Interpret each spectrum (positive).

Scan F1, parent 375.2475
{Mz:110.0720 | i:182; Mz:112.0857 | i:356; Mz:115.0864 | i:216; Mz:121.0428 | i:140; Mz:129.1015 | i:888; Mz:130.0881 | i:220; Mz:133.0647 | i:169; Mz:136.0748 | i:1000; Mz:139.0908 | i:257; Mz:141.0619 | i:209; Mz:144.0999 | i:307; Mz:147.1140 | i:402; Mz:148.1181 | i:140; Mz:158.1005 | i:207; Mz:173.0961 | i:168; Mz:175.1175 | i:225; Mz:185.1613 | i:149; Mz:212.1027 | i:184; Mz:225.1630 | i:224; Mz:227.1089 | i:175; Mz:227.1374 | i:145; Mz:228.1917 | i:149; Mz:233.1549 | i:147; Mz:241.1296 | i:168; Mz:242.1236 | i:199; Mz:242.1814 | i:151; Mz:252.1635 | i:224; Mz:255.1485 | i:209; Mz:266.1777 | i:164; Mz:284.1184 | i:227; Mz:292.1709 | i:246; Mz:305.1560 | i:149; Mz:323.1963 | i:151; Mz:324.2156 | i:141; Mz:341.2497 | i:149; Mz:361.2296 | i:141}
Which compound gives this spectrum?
Small ions: 115.0864 C5H11N2O+. It comes off at 2.3 min.

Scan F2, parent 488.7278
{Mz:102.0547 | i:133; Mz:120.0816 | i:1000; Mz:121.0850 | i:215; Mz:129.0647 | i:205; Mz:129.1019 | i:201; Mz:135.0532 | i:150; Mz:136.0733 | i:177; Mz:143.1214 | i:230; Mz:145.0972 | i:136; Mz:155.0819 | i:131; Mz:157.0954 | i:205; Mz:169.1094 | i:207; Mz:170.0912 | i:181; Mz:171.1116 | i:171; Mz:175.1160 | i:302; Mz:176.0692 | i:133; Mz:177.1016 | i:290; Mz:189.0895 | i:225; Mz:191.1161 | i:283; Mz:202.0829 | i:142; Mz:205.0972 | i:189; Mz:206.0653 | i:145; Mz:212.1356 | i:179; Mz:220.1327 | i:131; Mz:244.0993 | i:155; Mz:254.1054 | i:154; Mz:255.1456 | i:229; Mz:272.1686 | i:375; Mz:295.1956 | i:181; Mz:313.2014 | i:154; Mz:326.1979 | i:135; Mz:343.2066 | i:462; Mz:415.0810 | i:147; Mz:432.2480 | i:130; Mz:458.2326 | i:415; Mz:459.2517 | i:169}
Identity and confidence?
Small ions: 102.0547 C4H8NO2+. It comes off at 2.3 min.

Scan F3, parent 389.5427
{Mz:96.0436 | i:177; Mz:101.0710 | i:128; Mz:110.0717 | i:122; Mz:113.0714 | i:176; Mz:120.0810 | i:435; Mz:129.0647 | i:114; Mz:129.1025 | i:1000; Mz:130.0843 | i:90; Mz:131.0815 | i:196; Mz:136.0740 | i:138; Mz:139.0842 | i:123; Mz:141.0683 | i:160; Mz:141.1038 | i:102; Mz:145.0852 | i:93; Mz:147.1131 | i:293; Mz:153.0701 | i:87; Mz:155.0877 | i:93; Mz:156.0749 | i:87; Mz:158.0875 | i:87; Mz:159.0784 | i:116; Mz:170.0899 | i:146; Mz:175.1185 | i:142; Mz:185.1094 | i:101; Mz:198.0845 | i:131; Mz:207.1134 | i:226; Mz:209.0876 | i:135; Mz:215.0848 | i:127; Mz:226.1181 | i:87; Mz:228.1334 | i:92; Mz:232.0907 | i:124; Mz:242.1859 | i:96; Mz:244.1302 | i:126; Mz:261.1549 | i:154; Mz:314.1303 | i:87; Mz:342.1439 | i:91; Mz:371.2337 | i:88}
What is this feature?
Small ions: 113.0714 C5H9N2O+, 101.0710 C4H9N2O+. It comes off at 2.3 min.

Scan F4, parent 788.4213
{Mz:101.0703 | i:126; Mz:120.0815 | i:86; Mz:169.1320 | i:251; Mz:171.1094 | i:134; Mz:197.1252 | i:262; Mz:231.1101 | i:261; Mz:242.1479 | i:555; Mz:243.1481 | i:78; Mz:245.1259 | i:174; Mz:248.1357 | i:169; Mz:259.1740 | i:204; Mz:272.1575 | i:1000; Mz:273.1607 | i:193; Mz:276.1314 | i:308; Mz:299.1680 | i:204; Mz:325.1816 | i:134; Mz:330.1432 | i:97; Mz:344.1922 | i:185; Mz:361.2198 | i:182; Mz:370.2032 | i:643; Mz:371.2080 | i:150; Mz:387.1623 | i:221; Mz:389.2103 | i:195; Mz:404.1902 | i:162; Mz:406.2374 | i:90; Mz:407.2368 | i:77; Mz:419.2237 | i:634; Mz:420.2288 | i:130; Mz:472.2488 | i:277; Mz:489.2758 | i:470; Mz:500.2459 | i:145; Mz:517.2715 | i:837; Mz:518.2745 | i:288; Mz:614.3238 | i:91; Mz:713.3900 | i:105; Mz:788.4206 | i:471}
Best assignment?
Tentative composition C37H58N9O10+. It comes off at 2.8 min.
Assigned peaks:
788.4206 C37H58N9O10+ precursor
713.3900 C35H53N8O8+
259.1740 C11H23N4O3+
243.1481 C15H19N2O+
169.1320 C9H17N2O+
120.0815 C8H10N+
101.0703 C4H9N2O+

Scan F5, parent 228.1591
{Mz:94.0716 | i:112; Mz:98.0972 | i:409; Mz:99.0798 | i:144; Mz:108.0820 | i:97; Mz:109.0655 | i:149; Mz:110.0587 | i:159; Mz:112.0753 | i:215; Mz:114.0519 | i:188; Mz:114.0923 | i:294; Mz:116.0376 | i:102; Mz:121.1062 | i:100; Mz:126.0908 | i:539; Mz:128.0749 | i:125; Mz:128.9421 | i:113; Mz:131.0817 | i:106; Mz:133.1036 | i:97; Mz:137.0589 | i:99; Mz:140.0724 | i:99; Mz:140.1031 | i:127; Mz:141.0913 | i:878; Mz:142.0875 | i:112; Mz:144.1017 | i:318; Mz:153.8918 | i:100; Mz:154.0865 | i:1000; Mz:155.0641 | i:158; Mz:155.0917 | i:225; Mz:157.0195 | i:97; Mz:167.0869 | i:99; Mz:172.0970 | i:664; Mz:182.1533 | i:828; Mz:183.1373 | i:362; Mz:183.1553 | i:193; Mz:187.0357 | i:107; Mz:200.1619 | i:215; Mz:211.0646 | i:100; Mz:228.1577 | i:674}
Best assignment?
Ion C12H22NO3+, likely [M+H]+ of C12H21NO3; structure open. It comes off at 3.5 min.
Assigned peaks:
228.1577 C12H22NO3+ precursor
200.1619 C11H22NO2+
183.1373 C11H19O2+
182.1533 C11H20NO+
172.0970 C8H14NO3+
154.0865 C8H12NO2+
144.1017 C7H14NO2+
142.0875 C7H12NO2+
141.0913 C8H13O2+
126.0908 C7H12NO+
114.0923 C6H12NO+
112.0753 C6H10NO+
110.0587 C6H8NO+
109.0655 C7H9O+
108.0820 C7H10N+
99.0798 C6H11O+
98.0972 C6H12N+

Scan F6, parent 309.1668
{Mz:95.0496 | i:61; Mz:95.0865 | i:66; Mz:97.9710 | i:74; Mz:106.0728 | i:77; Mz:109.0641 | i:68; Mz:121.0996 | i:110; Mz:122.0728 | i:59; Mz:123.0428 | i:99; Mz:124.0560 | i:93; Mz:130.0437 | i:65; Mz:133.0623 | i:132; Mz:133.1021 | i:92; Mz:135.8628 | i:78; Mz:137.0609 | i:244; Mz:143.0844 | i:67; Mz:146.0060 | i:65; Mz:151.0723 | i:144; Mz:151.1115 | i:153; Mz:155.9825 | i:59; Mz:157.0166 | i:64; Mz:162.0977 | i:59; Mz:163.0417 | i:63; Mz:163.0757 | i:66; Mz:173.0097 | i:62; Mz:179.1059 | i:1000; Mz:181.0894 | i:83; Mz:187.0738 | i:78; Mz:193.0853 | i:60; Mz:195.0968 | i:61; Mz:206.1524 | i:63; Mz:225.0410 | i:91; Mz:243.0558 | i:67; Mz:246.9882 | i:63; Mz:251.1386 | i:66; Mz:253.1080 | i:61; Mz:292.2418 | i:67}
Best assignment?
Tentative composition C17H25O5+. This spectrum alone may not be enough to confirm it. It comes off at 3.5 min.
Assigned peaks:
253.1080 C13H17O5+
193.0853 C11H13O3+
179.1059 C11H15O2+
163.0757 C10H11O2+
151.1115 C10H15O+
143.0844 C11H11+
137.0609 C8H9O2+
133.1021 C10H13+
123.0428 C7H7O2+
121.0996 C9H13+
109.0641 C7H9O+
95.0865 C7H11+
95.0496 C6H7O+

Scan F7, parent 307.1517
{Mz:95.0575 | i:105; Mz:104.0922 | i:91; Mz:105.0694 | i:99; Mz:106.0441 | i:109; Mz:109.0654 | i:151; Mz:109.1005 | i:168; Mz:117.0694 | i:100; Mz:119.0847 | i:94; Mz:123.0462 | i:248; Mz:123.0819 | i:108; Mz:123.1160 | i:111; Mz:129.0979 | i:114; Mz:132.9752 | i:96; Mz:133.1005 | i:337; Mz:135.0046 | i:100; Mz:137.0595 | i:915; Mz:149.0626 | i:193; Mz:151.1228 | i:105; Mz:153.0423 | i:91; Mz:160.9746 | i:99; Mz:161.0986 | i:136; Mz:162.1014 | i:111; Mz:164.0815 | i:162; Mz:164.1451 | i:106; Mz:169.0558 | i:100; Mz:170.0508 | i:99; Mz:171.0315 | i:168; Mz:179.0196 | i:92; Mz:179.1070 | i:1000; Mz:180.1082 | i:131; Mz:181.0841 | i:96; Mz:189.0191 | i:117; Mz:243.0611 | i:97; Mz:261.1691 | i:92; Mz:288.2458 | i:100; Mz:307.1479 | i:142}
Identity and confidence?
Tentative composition C17H23O5+. It comes off at 3.6 min.
Assigned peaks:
181.0841 C10H13O3+
179.1070 C11H15O2+
137.0595 C8H9O2+
133.1005 C10H13+
123.1160 C9H15+
119.0847 C9H11+
117.0694 C9H9+
109.1005 C8H13+
109.0654 C7H9O+
105.0694 C8H9+

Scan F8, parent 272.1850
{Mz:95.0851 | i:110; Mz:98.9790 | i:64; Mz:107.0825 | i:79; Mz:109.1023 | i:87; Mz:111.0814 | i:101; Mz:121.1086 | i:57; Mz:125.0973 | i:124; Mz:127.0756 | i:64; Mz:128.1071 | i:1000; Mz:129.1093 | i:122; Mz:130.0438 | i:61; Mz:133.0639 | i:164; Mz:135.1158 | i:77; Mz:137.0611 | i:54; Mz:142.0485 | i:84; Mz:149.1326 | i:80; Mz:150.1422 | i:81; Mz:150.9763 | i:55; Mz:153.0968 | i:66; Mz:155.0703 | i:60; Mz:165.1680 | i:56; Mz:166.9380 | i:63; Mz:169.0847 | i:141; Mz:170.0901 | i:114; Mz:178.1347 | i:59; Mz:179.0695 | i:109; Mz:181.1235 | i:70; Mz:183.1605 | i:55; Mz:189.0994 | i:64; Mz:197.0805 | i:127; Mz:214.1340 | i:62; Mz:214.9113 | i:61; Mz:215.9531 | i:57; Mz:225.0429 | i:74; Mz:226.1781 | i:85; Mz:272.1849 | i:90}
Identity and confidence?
Tentative composition C14H26NO4+. It comes off at 3.6 min.
Assigned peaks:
272.1849 C14H26NO4+ precursor
226.1781 C13H24NO2+
181.1235 C11H17O2+
169.0847 C9H13O3+
155.0703 C8H11O3+
149.1326 C11H17+
142.0485 C6H8NO3+
137.0611 C8H9O2+
135.1158 C10H15+
133.0639 C9H9O+
128.1071 C7H14NO+
127.0756 C7H11O2+
125.0973 C8H13O+
111.0814 C7H11O+
109.1023 C8H13+
95.0851 C7H11+

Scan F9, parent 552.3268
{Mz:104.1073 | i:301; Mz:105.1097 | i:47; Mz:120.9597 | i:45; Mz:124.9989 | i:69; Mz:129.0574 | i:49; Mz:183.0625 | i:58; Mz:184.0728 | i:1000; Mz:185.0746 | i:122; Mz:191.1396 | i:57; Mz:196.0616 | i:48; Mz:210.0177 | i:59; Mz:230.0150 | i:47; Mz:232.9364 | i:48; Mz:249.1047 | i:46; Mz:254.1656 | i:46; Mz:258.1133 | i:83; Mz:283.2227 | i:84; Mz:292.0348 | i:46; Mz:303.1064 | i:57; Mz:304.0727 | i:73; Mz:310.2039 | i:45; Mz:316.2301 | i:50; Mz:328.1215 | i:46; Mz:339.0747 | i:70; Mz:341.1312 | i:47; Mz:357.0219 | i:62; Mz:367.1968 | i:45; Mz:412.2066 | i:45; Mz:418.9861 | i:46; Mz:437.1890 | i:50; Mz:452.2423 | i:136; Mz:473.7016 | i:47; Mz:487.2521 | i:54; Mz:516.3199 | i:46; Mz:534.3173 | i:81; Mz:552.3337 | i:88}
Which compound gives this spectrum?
Tentative composition C26H51NO9P+. It comes off at 3.6 min.
Assigned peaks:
552.3337 C26H51NO9P+ precursor
534.3173 C26H49NO8P+
452.2423 C20H39NO8P+
437.1890 C19H34O9P+
412.2066 C17H35NO8P+
341.1312 C13H26O8P+
283.2227 C17H31O3+
258.1133 C15H16NO3+
196.0616 C9H10NO4+
184.0728 C5H15NO4P+
183.0625 C9H11O4+
124.9989 C2H6O4P+
104.1073 C5H14NO+

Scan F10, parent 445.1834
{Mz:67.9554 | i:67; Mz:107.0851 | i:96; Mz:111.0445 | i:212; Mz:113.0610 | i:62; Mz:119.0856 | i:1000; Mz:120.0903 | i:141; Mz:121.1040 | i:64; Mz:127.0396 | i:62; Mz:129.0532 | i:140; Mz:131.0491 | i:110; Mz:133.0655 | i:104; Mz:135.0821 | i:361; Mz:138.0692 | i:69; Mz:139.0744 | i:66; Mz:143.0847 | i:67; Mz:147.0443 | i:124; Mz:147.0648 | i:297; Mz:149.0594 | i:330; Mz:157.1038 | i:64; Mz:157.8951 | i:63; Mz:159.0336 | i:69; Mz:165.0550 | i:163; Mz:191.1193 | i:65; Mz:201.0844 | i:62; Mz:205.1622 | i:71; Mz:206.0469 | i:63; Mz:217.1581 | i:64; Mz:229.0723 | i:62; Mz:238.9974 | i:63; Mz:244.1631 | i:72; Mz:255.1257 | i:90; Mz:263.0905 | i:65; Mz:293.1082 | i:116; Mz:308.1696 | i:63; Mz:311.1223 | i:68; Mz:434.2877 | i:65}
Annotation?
Tentative composition C24H29O8+. A better scan would help confirm this. It comes off at 3.7 min.
Assigned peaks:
263.0905 C14H15O5+
229.0723 C10H13O6+
217.1581 C15H21O+
165.0550 C9H9O3+
149.0594 C9H9O2+
147.0648 C6H11O4+
147.0443 C9H7O2+
143.0847 C11H11+
139.0744 C8H11O2+
133.0655 C9H9O+
131.0491 C9H7O+
129.0532 C6H9O3+
127.0396 C6H7O3+
119.0856 C9H11+
113.0610 C6H9O2+
111.0445 C6H7O2+
107.0851 C8H11+

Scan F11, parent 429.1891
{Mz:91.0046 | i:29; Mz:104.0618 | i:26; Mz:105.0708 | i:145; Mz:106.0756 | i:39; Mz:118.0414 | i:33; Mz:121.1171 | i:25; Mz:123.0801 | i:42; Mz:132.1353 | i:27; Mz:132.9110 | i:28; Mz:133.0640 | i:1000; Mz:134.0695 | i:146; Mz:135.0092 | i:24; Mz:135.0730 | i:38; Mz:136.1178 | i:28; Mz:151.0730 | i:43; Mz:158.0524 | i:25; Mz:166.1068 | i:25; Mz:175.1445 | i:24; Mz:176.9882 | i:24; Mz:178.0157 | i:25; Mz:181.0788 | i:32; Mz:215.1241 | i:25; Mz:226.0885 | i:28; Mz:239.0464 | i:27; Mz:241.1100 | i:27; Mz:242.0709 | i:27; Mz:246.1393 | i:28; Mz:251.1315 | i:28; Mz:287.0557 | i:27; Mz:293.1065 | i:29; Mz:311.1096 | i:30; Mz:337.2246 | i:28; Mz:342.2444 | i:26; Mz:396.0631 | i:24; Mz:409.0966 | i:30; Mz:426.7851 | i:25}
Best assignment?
Tentative composition C24H29O7+. It comes off at 3.8 min.
Assigned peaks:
151.0730 C9H11O2+
133.0640 C9H9O+
123.0801 C8H11O+
105.0708 C8H9+

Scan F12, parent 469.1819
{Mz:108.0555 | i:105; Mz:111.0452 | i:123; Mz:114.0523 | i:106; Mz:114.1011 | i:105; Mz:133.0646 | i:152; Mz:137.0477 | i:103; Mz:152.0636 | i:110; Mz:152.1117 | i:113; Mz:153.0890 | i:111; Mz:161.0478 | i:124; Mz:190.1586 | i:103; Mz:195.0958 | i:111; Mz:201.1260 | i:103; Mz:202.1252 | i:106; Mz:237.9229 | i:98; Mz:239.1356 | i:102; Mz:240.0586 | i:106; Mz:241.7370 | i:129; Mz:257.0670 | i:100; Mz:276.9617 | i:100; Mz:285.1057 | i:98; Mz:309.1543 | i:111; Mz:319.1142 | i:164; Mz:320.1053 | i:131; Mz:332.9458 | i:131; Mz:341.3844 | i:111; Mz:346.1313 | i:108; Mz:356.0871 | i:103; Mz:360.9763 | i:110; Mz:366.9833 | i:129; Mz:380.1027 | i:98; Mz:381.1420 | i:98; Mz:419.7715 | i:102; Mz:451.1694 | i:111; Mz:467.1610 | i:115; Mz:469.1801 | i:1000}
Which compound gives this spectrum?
Tentative composition C24H30NaO8+. A better scan would help confirm this. It comes off at 3.8 min.

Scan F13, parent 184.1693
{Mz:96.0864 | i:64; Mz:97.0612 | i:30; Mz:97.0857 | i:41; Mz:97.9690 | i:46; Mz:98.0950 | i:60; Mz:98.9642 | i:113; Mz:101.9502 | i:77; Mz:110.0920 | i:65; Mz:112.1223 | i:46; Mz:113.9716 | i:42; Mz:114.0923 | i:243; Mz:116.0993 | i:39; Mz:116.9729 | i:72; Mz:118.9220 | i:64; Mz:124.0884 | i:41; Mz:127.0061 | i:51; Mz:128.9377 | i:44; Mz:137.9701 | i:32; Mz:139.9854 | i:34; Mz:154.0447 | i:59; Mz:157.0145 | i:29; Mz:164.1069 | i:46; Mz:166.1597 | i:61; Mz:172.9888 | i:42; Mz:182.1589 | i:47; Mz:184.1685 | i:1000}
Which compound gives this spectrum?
Ion C11H22NO+, likely [M+H]+ of C11H21NO; structure open. It comes off at 3.8 min.

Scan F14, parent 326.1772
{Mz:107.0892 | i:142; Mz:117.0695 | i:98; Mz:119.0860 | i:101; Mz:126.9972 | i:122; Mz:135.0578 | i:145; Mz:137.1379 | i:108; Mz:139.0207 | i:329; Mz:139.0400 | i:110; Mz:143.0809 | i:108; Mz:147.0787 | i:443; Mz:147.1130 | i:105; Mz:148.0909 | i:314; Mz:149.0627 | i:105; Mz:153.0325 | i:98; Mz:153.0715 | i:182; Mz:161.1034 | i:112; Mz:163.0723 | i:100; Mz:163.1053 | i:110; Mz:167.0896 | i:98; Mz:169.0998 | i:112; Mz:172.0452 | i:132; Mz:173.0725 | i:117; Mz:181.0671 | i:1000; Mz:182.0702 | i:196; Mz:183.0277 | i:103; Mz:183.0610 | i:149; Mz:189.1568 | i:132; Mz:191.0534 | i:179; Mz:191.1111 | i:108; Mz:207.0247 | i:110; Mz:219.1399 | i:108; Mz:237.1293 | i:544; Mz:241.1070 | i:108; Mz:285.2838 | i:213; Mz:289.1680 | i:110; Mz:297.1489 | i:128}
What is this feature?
Ion C17H28NO3S+, likely [M+H]+ of C17H27NO3S; structure open. A better scan would help confirm this. It comes off at 3.9 min.
Assigned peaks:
297.1489 C16H25O3S+
237.1293 C14H21OS+
219.1399 C11H23O2S+
191.1111 C9H19O2S+
181.0671 C10H13OS+
169.0998 C13H13+
167.0896 C10H15S+
153.0715 C9H13S+
149.0627 C6H13O2S+
147.0787 C10H11O+
139.0207 C7H7OS+
119.0860 C9H11+
117.0695 C9H9+

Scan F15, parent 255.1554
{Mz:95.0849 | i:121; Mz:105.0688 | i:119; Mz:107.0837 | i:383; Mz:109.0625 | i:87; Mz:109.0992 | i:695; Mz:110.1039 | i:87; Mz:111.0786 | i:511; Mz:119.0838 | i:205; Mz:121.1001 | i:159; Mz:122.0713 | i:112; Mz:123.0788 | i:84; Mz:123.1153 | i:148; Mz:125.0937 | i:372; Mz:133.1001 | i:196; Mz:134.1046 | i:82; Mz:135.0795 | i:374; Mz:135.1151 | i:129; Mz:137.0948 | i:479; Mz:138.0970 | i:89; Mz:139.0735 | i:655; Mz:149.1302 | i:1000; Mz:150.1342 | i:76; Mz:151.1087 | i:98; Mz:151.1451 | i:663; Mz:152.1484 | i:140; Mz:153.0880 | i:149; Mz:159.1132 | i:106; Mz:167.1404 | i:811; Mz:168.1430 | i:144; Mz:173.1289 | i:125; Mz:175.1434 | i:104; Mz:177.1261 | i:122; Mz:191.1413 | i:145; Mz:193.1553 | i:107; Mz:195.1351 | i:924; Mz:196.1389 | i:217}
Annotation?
Tentative composition C14H23O4+. A better scan would help confirm this. It comes off at 4.0 min.
Assigned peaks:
195.1351 C12H19O2+
191.1413 C13H19O+
177.1261 C12H17O+
149.1302 C11H17+
139.0735 C8H11O2+
137.0948 C9H13O+
135.1151 C10H15+
135.0795 C9H11O+
133.1001 C10H13+
125.0937 C8H13O+
123.1153 C9H15+
123.0788 C8H11O+
121.1001 C9H13+
119.0838 C9H11+
111.0786 C7H11O+
109.0992 C8H13+
109.0625 C7H9O+
107.0837 C8H11+
105.0688 C8H9+
95.0849 C7H11+

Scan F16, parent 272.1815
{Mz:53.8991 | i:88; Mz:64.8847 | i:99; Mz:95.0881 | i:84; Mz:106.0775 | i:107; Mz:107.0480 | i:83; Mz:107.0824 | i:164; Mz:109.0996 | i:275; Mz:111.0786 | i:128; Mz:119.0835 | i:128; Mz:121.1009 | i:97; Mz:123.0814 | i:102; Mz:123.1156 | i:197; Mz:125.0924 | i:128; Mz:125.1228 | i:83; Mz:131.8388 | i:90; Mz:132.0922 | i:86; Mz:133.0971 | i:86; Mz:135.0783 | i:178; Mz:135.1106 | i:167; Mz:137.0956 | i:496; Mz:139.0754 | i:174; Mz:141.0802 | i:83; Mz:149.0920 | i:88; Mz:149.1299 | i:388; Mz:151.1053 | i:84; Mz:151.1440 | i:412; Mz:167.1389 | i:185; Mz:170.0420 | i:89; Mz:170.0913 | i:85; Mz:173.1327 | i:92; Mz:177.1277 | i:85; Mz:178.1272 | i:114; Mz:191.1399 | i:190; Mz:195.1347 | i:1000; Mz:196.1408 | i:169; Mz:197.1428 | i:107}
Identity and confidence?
Tentative composition C14H26NO4+. This ion alone may not settle the call. Much of the strong signal is not assigned to this ion. It comes off at 4.0 min.

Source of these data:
Sample origin: Homo sapiens
Mass spectrometer: maXis
Method: organic extract, maXis
Material: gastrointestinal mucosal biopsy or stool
Data set: Human dataset
